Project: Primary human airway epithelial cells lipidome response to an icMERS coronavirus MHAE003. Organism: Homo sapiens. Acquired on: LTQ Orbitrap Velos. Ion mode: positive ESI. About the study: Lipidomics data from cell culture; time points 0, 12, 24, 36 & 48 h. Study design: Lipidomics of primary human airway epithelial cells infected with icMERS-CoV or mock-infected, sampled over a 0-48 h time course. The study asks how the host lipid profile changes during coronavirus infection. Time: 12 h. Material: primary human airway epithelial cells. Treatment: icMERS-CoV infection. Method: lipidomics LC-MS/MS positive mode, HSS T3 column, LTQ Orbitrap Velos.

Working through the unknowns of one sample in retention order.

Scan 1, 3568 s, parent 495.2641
strong (>30%): 439.204 [C26H32O4P+] 495.266 [C30H40O4P+ precursor] 383.141 [C22H24O4P+]
medium (5-30%): 327.079 [C18H16O4P+] 440.208 384.144
Annotation: [M+H]+ of C30H39O4P; best candidate, uncertain: tris(4-tert-butylphenyl) phosphate, CC(C)(C)c1ccc(OP(=O)(Oc2ccc(C(C)(C)C)cc2)Oc2ccc(C(C)(C)C)cc2)cc1. Class: Organic phosphoric acids and derivatives. (p = 0.54).
Structure candidates for C30H39O4P [M+H]+, most likely first: 0.54 tris(4-tert-butylphenyl) phosphate, CC(C)(C)c1ccc(OP(=O)(Oc2ccc(C(C)(C)C)cc2)Oc2ccc(C(C)(C)C)cc2)cc1 | 0.09 Tris(tert-butylphenyl) phosphate, CC(C)(C)c1ccccc1OP(=O)(Oc1ccccc1C(C)(C)C)Oc1ccccc1C(C)(C)C | 0.06 tris[4-(2-methylpropyl)phenyl] phosphate, CC(C)Cc1ccc(OP(=O)(Oc2ccc(CC(C)C)cc2)Oc2ccc(CC(C)C)cc2)cc1 | 0.31 none of these

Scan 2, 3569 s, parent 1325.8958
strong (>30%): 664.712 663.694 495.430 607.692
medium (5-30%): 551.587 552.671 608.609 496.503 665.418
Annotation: Ion formula probably C84H127O8P2+. This ion alone may not settle the call. Some main peaks are unassigned, so the spectrum may be mixed.

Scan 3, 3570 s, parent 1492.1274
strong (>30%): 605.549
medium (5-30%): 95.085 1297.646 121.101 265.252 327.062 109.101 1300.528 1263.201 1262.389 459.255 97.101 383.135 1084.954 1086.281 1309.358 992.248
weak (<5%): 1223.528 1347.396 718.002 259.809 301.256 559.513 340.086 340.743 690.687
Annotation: By mass alone: 121.101 C9H13+, 109.101 C8H13+, 97.101 C7H13+, 95.085 C7H11+.

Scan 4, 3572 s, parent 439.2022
strong (>30%): 327.078 [C18H16O4P+] 383.141 [C22H24O4P+] 439.203 [C26H32O4P+ precursor]
Annotation: Ion C26H32O4P+, likely [M+H]+ of C26H31O4P; structure open. (p = 0.78).
Structure candidates for C26H31O4P [M+H]+, most likely first: 0.30 bis(4-tert-butylphenyl) phenyl phosphate, CC(C)(C)c1ccc(OP(=O)(Oc2ccccc2)Oc2ccc(C(C)(C)C)cc2)cc1 | 0.12 bis(2-tert-butylphenyl) phenyl phosphate, CC(C)(C)c1ccccc1OP(=O)(Oc1ccccc1)Oc1ccccc1C(C)(C)C | 0.03 (2,4-ditert-butylphenyl) diphenyl phosphate, CC(C)(C)c1ccc(OP(=O)(Oc2ccccc2)Oc2ccccc2)c(C(C)(C)C)c1 | 0.55 none of these

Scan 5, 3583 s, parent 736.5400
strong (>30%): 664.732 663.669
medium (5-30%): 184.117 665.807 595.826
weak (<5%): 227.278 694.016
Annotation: Ion formula probably C51H71NNaO+. This scan alone may not settle the call. Some main peaks are unassigned, so the spectrum may be mixed.

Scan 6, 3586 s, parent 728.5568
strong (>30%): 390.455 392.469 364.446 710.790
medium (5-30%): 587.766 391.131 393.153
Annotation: Ion formula C41H79NO7P+; adduct and structure open. This scan alone may not settle the call. Some main peaks are unassigned, so the spectrum may be mixed.

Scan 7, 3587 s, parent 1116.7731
strong (>30%): 264.268 [C18H34N+]
medium (5-30%): 282.279 [C18H36NO+] 252.268 [C17H34N+] 630.617 [C42H80NO2+] 614.623 [C42H80NO+] 612.607
Annotation: [M+H-H2O]+ of C60H111NO18; a weak lead is iGb3Cer d18:1/24:1, CCCCCCCCC=CCCCCCCCCCCCCCC(=O)NC(COC1OC(CO)C(OC2OC(CO)C(O)C(OC3OC(CO)C(O)C(O)C3O)C2O)C(O)C1O)C(O)C=CCCCCCCCCCCCCC or something close to it. Class: Sphingolipids. (p = 0.51)

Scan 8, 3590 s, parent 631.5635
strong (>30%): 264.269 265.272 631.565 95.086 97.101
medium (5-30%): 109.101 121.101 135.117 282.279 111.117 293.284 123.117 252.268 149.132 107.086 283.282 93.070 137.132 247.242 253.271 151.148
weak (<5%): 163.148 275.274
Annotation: Reads as inorganic or metal-containing ion. This scan alone may not settle the call. (p = 0.77)

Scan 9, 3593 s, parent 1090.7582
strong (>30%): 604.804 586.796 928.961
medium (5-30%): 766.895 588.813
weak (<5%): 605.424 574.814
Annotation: Ion formula C58H108NO17+; adduct and structure open. This scan alone may not settle the call. Some main peaks are unassigned, so the spectrum may be mixed.

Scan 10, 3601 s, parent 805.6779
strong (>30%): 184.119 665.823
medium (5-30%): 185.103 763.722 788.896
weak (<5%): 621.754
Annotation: Ion formula probably C45H94N2O7P+. This scan alone may not settle the call.

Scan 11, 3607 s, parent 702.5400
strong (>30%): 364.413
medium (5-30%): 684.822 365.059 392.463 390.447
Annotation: Ion formula C39H77NO7P+; adduct and structure open. This scan alone may not settle the call. Some main peaks are unassigned, so the spectrum may be mixed.

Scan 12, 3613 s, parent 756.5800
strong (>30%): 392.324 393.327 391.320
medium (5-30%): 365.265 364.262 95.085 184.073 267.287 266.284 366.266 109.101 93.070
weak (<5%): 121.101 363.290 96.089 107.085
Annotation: By mass alone: 109.101 C8H13+, 95.085 C7H11+, 93.070 C7H9+.

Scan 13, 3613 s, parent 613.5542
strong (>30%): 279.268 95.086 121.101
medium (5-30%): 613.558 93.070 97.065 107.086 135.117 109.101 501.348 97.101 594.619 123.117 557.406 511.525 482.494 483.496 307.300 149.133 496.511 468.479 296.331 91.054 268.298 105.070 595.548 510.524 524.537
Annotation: Candidate ion formulas, none certain: C41H73O3+ 0.65. Top candidate: [M+H]+ of C41H72O3. Under C41H73O3+: peaks explained: 595.548 C41H71O2+, 511.525 C37H67+, 307.300 C21H39O+, 279.268 C19H35O+, 149.133 C11H17+, 135.117 C10H15+, 123.117 C9H15+, 121.101 C9H13+, 109.101 C8H13+, 107.086 C8H11+, 105.070 C8H9+, 97.101 C7H13+, 97.065 C6H9O+, 95.086 C7H11+, 93.070 C7H9+, 91.054 C7H7+.

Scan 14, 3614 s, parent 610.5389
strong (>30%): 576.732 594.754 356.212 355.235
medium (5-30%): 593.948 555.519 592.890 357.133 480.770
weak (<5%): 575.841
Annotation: Reads as inorganic or metal-containing ion. (p = 0.65)

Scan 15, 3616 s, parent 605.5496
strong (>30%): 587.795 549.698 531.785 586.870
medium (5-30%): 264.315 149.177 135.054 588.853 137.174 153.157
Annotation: Ion formula C39H73O4+; adduct and structure open. This scan alone may not settle the call.

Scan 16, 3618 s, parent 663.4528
strong (>30%): 495.265 [C30H40O4P+] 551.328 [C34H48O4P+]
medium (5-30%): 607.391 [C38H56O4P+] 439.203 [C26H32O4P+]
Annotation: Likely Tris(2,4-di-tert-butylphenyl)phosphate, CC(C)(C)c1ccc(OP(=O)(Oc2ccc(C(C)(C)C)cc2C(C)(C)C)Oc2ccc(C(C)(C)C)cc2C(C)(C)C)c(C(C)(C)C)c1 (C42H63O4P, [M+H]+). Class: Organic phosphoric acids and derivatives. (p = 0.80).
Structure candidates for C42H63O4P [M+H]+, most likely first: 0.80 Tris(2,4-di-tert-butylphenyl)phosphate, CC(C)(C)c1ccc(OP(=O)(Oc2ccc(C(C)(C)C)cc2C(C)(C)C)Oc2ccc(C(C)(C)C)cc2C(C)(C)C)c(C(C)(C)C)c1 | 0.04 tris(3,5-ditert-butylphenyl) phosphate, CC(C)(C)c1cc(OP(=O)(Oc2cc(C(C)(C)C)cc(C(C)(C)C)c2)Oc2cc(C(C)(C)C)cc(C(C)(C)C)c2)cc(C(C)(C)C)c1 | 0.16 none of these

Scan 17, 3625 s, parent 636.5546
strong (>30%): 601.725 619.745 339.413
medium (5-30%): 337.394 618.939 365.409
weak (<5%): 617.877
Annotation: Ion formula C39H74NO5+; adduct and structure open. This scan alone may not settle the call. Some main peaks are unassigned, so the spectrum may be mixed.

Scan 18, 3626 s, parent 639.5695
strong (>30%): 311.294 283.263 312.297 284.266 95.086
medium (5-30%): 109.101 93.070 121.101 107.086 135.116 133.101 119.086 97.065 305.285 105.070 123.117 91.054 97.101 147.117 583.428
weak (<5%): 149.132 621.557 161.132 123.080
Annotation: Reads as inorganic or metal-containing ion. This scan alone may not settle the call. (p = 0.71)

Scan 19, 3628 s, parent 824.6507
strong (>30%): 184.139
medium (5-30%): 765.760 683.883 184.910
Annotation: Ion formula probably C48H91NO7P+. This scan alone may not settle the call.
